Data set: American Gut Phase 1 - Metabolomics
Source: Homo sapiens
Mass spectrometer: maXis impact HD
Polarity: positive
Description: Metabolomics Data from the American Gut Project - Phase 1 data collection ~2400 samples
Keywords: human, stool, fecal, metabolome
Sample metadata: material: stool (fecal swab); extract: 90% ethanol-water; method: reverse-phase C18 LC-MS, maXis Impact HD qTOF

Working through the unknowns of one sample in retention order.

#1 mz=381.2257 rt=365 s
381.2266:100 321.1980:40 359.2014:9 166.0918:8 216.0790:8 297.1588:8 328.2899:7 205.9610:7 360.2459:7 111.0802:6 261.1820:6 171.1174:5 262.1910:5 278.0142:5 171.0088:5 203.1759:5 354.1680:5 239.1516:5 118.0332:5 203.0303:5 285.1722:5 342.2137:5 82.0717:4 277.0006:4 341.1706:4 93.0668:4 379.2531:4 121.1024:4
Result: Best ion formula, uncertain: C19H34NaO6+. This scan alone may not settle the call.

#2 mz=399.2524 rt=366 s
299.1617:100[C12H28O6P+] 399.2518:55[precursor] 199.0713:38 101.0947:29 397.2617:21 243.1025:11 259.1269:10 309.1631:9 300.1638:9 119.0838:8 397.2108:7 244.1037:7 299.1080:7 356.9885:6 319.8852:6 81.0311:6 225.0855:5 322.2595:5 151.9813:4 339.0242:4 171.1409:4 264.1186:4 396.9394:4 239.1669:4 380.3125:4 379.3111:3 163.0557:3 277.2368:3
Result: [M+H]+ of C18H39O7P; best candidate, uncertain: Tri(butoxyethyl)phosphate, CCCCOCCOP(=O)(OCCOCCCC)OCCOCCCC. Likely class: Organic phosphoric acids and derivatives. Estimated probability 0.58.
Ranked candidates for C18H39O7P [M+H]+: Tri(butoxyethyl)phosphate, CCCCOCCOP(=O)(OCCOCCCC)OCCOCCCC, p=0.66; tris[1-(2-methylpropoxy)ethyl] phosphate, CC(C)COC(C)OP(=O)(OC(C)OCC(C)C)OC(C)OCC(C)C, p=0.04; other, p=0.30

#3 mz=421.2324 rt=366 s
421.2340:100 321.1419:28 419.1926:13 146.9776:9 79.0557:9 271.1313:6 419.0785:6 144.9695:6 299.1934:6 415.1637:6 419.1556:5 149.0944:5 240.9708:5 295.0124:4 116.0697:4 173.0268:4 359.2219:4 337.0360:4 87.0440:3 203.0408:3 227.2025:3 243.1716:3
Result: [M+Na]+ of C18H39O7P; a weak lead is Tri(butoxyethyl)phosphate, CCCCOCCOP(=O)(OCCOCCCC)OCCOCCCC or something close to it.

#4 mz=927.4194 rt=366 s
927.4178:100[precursor] 925.4322:27 867.4252:16[C40H67O20+] 305.2259:13[C23H29+] 687.3325:11[C35H52NaO12+] 925.5499:10 868.4084:10 181.1074:7[C7H17O5+] 507.2677:7 745.3611:7 447.2471:6[C27H36NaO4+] 365.2441:6[C23H34NaO2+] 863.3736:6 924.4332:6 169.0668:6 747.3559:6[C37H56NaO14+] 923.5307:6 924.5349:6 627.2975:5 747.4279:5 551.2388:5 846.4298:5 869.4124:5 544.3008:5 865.4368:5 686.3702:5 847.4316:5 808.4080:5
Result: Best ion formula, uncertain: C43H68NaO20+. This scan alone may not settle the call. Estimated probability 0.76.

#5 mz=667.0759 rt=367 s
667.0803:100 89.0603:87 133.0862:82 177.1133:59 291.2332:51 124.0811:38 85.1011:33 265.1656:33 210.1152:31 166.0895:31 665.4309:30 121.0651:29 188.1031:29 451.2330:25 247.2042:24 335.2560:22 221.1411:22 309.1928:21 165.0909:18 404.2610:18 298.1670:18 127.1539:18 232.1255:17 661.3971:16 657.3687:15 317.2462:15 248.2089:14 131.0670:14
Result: By mass alone: 133.0862 C6H13O3+, 121.0651 C8H9O+, 89.0603 C4H9O2+, 85.1011 C6H13+.

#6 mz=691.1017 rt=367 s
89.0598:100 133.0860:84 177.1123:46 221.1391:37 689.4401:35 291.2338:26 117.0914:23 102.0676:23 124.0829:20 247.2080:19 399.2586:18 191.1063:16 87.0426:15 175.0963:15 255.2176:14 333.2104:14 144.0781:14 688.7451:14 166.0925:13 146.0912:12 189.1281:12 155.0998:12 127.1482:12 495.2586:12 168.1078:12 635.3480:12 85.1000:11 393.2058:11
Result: By mass alone: 146.0912 C5H12N3O2+, 133.0860 C6H13O3+, 127.1482 C9H19+, 117.0914 C6H13O2+, 89.0598 C4H9O2+.

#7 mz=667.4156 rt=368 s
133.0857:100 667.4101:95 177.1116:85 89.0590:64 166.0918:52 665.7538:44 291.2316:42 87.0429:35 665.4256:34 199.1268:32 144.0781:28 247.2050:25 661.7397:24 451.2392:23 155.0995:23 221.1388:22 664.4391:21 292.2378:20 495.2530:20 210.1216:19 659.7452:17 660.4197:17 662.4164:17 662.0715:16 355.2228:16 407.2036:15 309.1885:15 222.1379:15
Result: By mass alone: 89.0590 C4H9O2+, 87.0429 C4H7O2+.

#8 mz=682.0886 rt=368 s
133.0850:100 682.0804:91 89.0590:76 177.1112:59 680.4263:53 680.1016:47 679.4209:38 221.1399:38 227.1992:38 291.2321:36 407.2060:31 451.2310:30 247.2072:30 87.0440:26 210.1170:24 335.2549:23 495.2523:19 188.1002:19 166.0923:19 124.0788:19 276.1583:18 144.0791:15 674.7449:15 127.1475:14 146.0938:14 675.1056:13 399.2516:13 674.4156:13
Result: By mass alone: 127.1475 C9H19+, 89.0590 C4H9O2+, 87.0440 C4H7O2+.
